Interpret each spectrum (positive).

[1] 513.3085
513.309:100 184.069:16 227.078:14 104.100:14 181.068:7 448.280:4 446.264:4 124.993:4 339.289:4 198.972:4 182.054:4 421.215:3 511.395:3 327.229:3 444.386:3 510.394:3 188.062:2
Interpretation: The ion is C31H42N2NaO3+. Another ion of the same compound would help confirm this. Retention 7.8 min.

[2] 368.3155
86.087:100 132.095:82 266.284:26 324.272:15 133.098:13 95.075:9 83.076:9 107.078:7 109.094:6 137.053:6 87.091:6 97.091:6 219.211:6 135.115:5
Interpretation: The ion is C22H42NO3+. A better scan would help confirm this. Some main peaks are unassigned, so the spectrum may be mixed. Retention 7.9 min.

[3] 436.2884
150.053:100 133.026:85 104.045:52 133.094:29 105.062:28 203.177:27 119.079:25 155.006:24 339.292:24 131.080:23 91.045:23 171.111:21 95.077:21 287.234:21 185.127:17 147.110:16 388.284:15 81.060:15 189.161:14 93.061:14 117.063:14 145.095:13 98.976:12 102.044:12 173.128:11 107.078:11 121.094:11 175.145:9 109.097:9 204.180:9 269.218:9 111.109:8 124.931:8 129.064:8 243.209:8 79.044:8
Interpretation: The ion is C25H42NO3S+. A better scan would help confirm this. Some main peaks are unassigned, so the spectrum may be mixed. Retention 7.8 min.

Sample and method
Sample origin: Kyphosus vaigiensis
Mass spectrometer: maXis
Preparation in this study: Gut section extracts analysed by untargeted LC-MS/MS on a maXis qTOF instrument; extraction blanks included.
Setting: farmed
Treatment: Gracilaria diet
Material: gut (foregut or midgut)
Study: Kyphosid gut samples from Kona monodiet trials Feb 2020
Keywords: fish, seaweed, digestion, metabolomics
